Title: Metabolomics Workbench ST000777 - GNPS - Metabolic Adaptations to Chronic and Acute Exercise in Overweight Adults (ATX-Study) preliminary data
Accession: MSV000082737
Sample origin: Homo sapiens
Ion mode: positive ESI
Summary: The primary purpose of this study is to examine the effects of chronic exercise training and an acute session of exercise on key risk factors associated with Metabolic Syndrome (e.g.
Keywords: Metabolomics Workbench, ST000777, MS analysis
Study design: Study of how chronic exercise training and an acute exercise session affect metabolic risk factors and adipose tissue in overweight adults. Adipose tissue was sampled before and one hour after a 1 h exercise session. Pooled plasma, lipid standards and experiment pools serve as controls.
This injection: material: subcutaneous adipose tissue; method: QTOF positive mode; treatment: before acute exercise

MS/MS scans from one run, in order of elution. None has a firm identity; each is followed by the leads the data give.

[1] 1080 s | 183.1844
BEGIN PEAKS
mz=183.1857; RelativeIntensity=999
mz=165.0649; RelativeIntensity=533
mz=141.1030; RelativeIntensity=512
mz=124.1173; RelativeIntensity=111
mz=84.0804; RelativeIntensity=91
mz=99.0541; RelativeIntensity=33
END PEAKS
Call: Low-mass fragments fit 84.0804 C5H10N+. Commonly read as 84.0804 (lysine or pipecolate immonium), though other structures fit.

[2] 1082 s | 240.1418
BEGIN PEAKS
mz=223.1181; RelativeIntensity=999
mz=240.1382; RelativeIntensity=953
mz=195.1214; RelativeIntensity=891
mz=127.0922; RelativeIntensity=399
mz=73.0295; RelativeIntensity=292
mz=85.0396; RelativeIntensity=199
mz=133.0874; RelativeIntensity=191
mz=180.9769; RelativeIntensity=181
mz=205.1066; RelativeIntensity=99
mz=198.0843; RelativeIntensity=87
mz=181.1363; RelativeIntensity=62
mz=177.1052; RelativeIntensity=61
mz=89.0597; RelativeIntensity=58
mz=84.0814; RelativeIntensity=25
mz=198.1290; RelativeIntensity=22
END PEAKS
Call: Precursor loses CH3NO to 195.1214. Low-mass fragments fit 85.0396 C3H5N2O+.

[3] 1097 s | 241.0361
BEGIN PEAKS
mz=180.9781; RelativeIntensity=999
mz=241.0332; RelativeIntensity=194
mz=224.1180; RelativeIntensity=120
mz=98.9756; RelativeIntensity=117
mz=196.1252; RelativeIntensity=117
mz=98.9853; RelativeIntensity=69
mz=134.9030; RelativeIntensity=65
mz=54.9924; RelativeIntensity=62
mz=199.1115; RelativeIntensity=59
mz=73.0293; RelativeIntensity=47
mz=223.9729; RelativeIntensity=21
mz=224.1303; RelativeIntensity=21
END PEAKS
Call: Likely inorganic or metal-containing ion. Confidence 0.80.

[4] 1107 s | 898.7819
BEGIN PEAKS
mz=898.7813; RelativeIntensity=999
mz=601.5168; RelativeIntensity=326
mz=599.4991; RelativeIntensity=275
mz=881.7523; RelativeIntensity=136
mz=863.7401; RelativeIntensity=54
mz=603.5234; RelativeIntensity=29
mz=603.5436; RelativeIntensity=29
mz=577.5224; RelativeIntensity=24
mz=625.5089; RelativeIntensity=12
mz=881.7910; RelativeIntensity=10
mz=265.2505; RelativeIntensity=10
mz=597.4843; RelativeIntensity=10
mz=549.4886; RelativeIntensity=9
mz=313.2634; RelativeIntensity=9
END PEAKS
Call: Ion formula C57H104NO6+; adduct and structure open.

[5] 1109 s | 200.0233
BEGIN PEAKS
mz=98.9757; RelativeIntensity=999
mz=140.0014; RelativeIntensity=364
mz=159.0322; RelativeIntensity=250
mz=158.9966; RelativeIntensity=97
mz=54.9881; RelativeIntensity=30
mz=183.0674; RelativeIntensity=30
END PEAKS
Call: Likely calcium adduct ion: CaC6H10NO4+. Confidence 0.80.

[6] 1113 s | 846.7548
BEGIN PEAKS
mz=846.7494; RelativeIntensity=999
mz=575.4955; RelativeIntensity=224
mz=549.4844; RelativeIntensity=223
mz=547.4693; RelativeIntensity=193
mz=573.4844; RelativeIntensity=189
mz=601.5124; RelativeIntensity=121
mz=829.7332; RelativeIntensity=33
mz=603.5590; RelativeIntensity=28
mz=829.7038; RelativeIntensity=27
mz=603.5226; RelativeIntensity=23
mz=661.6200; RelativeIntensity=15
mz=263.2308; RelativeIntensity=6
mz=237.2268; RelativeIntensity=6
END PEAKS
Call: Ion formula C53H100NO6+; adduct and structure open.

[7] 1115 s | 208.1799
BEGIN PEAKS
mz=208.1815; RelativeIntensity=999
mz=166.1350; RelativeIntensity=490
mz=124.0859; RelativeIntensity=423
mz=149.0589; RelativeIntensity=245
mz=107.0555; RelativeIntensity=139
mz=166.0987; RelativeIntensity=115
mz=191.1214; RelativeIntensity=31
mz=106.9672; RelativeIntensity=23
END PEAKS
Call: Ion formula probably C12H22N3+. The call may need more than this one scan.

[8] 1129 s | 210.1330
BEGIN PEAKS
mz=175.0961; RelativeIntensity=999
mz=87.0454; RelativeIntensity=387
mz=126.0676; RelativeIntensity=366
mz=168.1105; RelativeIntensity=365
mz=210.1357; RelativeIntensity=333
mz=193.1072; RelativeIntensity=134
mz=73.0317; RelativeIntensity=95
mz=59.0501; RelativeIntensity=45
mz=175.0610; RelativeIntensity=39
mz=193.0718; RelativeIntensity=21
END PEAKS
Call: Ion formula probably C8H20NO5+. Confidence 0.79.
Fragment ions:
  210.1357 precursor
  193.1072 C8H17O5+ (NH3 lost)
  175.0961 C8H15O4+ (H2O + NH3 lost)
  59.0501 C3H7O+ (C5H13NO4 lost)
